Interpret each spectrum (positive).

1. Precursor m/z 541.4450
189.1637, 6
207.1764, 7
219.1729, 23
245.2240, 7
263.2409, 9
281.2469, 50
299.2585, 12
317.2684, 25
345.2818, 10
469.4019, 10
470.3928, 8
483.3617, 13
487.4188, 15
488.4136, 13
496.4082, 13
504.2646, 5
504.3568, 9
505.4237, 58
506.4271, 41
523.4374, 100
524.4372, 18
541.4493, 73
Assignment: Ion formula probably C32H61O6+. A better scan would help confirm this. Estimated probability 0.76. tR 1.8 min.
Fragment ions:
- 541.4493 precursor
- 523.4374 C32H59O5+ loss of H2O
- 505.4237 C32H57O4+ loss of 2 H2O
- 469.4019 C32H53O2+ loss of H8O4
- 317.2684 C18H37O4+
- 299.2585 C18H35O3+
- 281.2469 C18H33O2+
- 189.1637 C14H21+

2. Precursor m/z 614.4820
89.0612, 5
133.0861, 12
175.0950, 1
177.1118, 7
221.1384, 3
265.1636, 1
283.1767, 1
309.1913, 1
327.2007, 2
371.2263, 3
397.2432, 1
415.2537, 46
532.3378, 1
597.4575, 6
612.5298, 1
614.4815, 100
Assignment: Likely formula C31H64O10 ([M+NH4]+, ion C31H68NO10+). Estimated probability 0.85. tR 1.8 min.
Fragment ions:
- 614.4815 precursor
- 597.4575 C31H65O10+ loss of NH3
- 415.2537 C18H39O10+
- 371.2263 C16H35O9+
- 327.2007 C14H31O8+
- 221.1384 C10H21O5+
- 177.1118 C8H17O4+
- 133.0861 C6H13O3+
Candidates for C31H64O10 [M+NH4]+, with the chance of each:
- CCCCCCCCCCCCCOCCOCCOCCOCCOCCOCCOCCOCCOCCO (5%)
- CCCCCCCC(CCCCC)OCCOCCOCCOCCOCCOCCOCCOCCOCCO (5%)
- CCCCCCCCCCCC(C)OCCOCCOCCOCCOCCOCCOCCOCCOCCO (in silico) (3%)
- none of these (87%)

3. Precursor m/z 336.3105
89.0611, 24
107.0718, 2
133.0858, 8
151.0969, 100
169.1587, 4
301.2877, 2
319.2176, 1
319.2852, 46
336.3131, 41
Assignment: Likely Triethylene Glycol Monododecyl Ether, CCCCCCCCCCCCOCCOCCOCCO or a close isomer (C18H38O4, [M+NH4]+). Likely class: Organooxygen compounds. Estimated probability 0.80. tR 1.8 min.
Fragment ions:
- 336.3131 precursor
- 319.2852 C18H39O4+ loss of NH3
- 151.0969 C6H15O4+
Candidates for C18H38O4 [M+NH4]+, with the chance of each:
- Triethylene Glycol Monododecyl Ether, CCCCCCCCCCCCOCCOCCOCCO (80%)
- 2-[2-[2-(10-methylundecoxy)ethoxy]ethoxy]ethanol, CC(C)CCCCCCCCCOCCOCCOCCO (3%)
- none of these (17%)

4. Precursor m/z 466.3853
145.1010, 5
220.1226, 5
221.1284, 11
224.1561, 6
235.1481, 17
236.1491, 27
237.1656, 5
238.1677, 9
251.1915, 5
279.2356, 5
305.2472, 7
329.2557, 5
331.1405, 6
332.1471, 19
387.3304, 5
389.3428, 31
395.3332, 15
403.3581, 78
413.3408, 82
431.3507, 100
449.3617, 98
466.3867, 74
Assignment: Ion formula probably C28H52NO4+. Estimated probability 0.76. tR 1.9 min.
Fragment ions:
- 466.3867 precursor
- 449.3617 C28H49O4+ loss of NH3
- 431.3507 C28H47O3+ loss of H2O + NH3
- 413.3408 C28H45O2+ loss of 2 H2O + NH3
- 403.3581 C27H47O2+ loss of CH5NO2
- 395.3332 C28H43O+ loss of H9NO3
- 389.3428 C26H45O2+ loss of C2H7NO2
- 305.2472 C20H33O2+
- 237.1656 C18H21+
- 235.1481 C18H19+
- 145.1010 C11H13+
Candidates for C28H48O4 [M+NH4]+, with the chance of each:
- CC(C)CCCC(C)C1CCC2C(CC(=O)O)C(C3(C)CCC(O)CC3=O)CCC2(C)C1 (21%)
- CC=CCC1C(CC)C=CC(CCCCCCCC(=O)O)C1CCCCCCCC(=O)O (3%)
- none of these (76%)

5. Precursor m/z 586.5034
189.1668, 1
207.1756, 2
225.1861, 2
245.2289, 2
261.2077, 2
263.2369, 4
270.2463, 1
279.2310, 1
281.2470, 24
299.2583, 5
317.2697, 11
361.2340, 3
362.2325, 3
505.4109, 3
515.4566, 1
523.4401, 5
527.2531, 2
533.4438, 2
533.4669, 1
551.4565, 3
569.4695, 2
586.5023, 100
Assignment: Tentative formulas, best first: C34H68NO6+ (66% of fragment height). Top candidate: [M+NH4]+ of C34H64O6. Assuming C34H68NO6+: fragment formulas: 317.2697 C18H37O4+, 299.2583 C18H35O3+, 281.2470 C18H33O2+, 279.2310 C18H31O2+, 263.2369 C18H31O+, 261.2077 C14H29O4+, 225.1861 C14H25O2+, 207.1756 C14H23O+. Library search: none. tR 1.9 min.

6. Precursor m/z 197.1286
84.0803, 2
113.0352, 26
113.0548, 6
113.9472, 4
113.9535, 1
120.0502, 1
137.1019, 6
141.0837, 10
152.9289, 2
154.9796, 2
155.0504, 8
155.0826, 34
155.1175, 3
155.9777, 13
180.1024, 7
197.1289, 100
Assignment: Likely formula C10H16N2O2 ([M+H]+, ion C10H17N2O2+). Estimated probability 0.87. tR 1.9 min.
Fragment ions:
- 197.1289 precursor
- 180.1024 C10H14NO2+ loss of NH3
- 155.1175 C8H15N2O+ loss of C2H2O
- 155.0826 C7H11N2O2+ loss of C3H6
- 113.0352 C4H5N2O2+ loss of C6H12
- 84.0803 C5H10N+
Candidates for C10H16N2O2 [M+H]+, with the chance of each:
- 1,3-dipropylpyrimidine-2,4-dione, CCCn1ccc(=O)n(CCC)c1=O (9%)
- 1,3-di(propan-2-yl)pyrimidine-2,4-dione, CC(C)n1ccc(=O)n(C(C)C)c1=O (3%)
- none of these (88%)

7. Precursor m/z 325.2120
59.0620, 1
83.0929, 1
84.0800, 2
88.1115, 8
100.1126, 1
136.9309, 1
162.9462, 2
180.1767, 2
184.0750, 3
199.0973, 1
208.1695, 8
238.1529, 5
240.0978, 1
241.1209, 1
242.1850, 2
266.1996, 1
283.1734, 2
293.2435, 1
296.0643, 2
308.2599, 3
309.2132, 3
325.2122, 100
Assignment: Fragments with one fitting formula: 100.1126 C6H14N+, 88.1115 C5H14N+, 84.0800 C5H10N+. Possible markers: 84.0800 (lysine or pipecolate immonium). No formula scored well. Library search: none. tR 1.9 min.

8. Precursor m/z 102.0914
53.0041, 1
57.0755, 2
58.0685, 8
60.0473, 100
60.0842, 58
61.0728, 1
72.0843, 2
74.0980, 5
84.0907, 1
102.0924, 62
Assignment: Ion formula probably C5H12NO+. tR 1.9 min.

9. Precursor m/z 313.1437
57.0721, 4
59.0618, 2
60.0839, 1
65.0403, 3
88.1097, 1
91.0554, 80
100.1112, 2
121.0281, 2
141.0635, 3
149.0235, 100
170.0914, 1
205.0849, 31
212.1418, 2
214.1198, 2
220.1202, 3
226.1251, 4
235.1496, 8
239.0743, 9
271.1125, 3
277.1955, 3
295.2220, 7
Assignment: Likely Benzyl butyl phthalate, CCCCOC(=O)c1ccccc1C(=O)OCc1ccccc1 or a close isomer (C19H20O4, [M+H]+). Likely class: Benzene and substituted derivatives. A better scan would help confirm this. Estimated probability 0.80. tR 1.9 min.
Fragment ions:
- 235.1496 C18H19+ loss of CH2O4
- 205.0849 C12H13O3+
- 149.0235 C8H5O3+
Candidates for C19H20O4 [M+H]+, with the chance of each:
- Benzyl butyl phthalate, CCCCOC(=O)c1ccccc1C(=O)OCc1ccccc1 (80%)
- none of these (20%)

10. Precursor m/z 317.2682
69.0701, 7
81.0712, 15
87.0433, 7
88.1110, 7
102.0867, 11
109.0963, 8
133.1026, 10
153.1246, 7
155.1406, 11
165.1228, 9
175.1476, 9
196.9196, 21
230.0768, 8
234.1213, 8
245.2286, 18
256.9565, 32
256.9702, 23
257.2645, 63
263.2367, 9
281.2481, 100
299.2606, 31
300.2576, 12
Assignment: Likely formula C18H36O4 ([M+H]+, ion C18H37O4+). tR 1.9 min.

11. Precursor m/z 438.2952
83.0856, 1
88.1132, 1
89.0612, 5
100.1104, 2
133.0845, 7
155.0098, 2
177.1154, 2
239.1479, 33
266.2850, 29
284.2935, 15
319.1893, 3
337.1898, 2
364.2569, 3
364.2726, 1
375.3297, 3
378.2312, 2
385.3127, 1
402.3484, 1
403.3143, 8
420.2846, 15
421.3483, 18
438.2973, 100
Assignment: Composition C21H45NO6P+; not identified further. A better scan would help confirm this. tR 1.9 min.

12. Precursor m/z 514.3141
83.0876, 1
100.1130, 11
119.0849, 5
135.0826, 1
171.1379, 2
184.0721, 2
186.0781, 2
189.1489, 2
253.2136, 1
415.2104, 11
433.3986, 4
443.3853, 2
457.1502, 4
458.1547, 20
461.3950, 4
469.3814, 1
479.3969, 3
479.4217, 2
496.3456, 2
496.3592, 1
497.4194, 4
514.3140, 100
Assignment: Fragments with one fitting formula: 119.0849 C9H11+, 100.1130 C6H14N+. No formula scored well. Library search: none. tR 1.9 min.

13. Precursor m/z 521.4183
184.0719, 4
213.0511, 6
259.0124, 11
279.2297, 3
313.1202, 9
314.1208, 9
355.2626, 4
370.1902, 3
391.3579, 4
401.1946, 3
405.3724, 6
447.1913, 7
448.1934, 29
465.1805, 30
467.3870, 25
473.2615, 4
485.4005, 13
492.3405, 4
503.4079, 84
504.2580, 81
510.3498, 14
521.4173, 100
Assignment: Ion formula probably C32H57O5+. tR 1.9 min.

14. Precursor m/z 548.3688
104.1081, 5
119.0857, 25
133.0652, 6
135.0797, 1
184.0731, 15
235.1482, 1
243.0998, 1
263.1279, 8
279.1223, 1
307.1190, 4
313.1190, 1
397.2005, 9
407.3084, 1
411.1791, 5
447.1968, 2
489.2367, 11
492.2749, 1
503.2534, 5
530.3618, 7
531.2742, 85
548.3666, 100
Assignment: Fragments with one fitting formula: 119.0857 C9H11+, 104.1081 C5H14NO+. No formula scored well. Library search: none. tR 2.0 min.

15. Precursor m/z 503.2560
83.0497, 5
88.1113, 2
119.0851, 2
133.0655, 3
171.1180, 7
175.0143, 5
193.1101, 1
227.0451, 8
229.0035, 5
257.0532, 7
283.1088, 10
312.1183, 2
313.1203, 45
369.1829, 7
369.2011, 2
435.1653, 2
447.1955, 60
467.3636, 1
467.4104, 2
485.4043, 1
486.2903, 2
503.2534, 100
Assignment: Neutral losses: C4H8 to 447.1955. Fragments with one fitting formula: 171.1180 C13H15+, 83.0497 C5H7O+. Tentative formulas, best first: C27H39N2O5S+ (81% of fragment height). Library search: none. tR 2.0 min.

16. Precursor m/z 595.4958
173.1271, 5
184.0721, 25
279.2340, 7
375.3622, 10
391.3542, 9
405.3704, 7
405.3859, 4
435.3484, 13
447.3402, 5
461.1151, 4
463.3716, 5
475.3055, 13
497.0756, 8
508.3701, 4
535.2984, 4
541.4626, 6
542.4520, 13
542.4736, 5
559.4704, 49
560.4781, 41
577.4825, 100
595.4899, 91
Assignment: Likely formula C36H66O6 ([M+H]+, ion C36H67O6+). Estimated probability 0.83. tR 2.0 min.
Fragment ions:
- 595.4899 precursor
- 577.4825 C36H65O5+ loss of H2O
- 560.4781 C36H64O4+•
- 559.4704 C36H63O4+ loss of 2 H2O
- 541.4626 C36H61O3+ loss of 3 H2O
- 435.3484 C27H47O4+
- 375.3622 C26H47O+
- 279.2340 C18H31O2+

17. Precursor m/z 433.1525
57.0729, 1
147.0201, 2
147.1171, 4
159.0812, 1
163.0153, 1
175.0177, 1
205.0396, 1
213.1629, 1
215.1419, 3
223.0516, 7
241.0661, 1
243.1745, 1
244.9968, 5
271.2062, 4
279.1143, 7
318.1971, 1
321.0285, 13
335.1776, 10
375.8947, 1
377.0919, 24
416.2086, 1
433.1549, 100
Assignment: Neutral losses: C4H8 to 377.0919, H3PO4 to 335.1776. Fragments with one fitting formula: 147.1171 C11H15+. No formula scored well. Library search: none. tR 2.0 min.

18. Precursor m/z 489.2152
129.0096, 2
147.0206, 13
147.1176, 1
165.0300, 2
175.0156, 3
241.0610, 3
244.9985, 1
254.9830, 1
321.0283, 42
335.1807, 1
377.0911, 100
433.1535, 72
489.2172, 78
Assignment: Ion formula probably C23H39O7P2+. Another ion of the same compound would help confirm this. Estimated probability 0.79. tR 2.0 min.
Fragment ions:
- 489.2172 precursor
- 433.1535 C19H31O7P2+ loss of C4H8
- 377.0911 C15H23O7P2+
- 321.0283 C11H15O7P2+
- 147.0206 C5H8O3P+

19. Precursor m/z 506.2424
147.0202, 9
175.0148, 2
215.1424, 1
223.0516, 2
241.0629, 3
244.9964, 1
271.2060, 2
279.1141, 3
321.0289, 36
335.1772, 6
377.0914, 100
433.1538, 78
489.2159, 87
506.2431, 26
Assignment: Likely formula C23H38O7P2 ([M+NH4]+, ion C23H42NO7P2+). Estimated probability 0.81. tR 2.0 min.
Fragment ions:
- 506.2431 precursor
- 489.2159 C23H39O7P2+ loss of NH3
- 433.1538 C19H31O7P2+ loss of C4H11N
- 377.0914 C15H23O7P2+
- 321.0289 C11H15O7P2+
- 147.0202 C5H8O3P+
Candidates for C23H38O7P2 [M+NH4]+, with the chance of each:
- CC(C)(C)c1cc(C(C)(C)C)c(OP2OCC3(CO2)COP(=O)(O)OC3)c(C(C)(C)C)c1 (in silico) (18%)
- none of these (82%)

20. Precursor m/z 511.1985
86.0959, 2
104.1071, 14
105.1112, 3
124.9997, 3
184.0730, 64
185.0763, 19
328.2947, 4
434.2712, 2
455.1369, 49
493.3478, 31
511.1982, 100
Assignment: Neutral losses: C4H8 to 455.1369. Fragments with one fitting formula: 104.1071 C5H14NO+. Possible markers: 104.1071 (choline). No formula scored well. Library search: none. tR 2.0 min.

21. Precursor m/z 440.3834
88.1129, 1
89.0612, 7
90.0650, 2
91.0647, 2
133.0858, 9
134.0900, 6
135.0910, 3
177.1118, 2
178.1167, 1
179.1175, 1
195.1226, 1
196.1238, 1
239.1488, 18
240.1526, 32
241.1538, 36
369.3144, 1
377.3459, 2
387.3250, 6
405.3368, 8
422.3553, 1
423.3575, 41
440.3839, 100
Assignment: Neutral losses: NH3 to 423.3575. Fragments with one fitting formula: 135.0910 C8H11N2+. No formula scored well. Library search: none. tR 2.1 min.

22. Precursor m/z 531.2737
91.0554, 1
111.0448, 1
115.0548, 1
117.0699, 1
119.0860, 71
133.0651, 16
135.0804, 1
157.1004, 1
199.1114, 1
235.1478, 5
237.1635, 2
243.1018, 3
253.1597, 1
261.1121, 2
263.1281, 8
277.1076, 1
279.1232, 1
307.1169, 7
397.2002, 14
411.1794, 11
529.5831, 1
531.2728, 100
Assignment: Ion formula probably C33H39O6+. Another ion of the same compound would help confirm this. Estimated probability 0.85. tR 2.1 min.
Fragment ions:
- 531.2728 precursor
- 411.1794 C24H27O6+
- 397.2002 C24H29O5+
- 307.1169 C16H19O6+
- 263.1281 C15H19O4+
- 243.1018 C15H15O3+
- 235.1478 C18H19+
- 133.0651 C9H9O+
- 119.0860 C9H11+

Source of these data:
Organism or sample type: Homo sapiens
Study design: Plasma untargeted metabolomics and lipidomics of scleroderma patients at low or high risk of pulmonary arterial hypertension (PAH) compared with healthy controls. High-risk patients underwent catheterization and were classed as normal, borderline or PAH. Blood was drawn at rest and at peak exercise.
Treatment: rest
Material: plasma
Method: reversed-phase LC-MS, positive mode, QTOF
Clinical group: healthy control
Study: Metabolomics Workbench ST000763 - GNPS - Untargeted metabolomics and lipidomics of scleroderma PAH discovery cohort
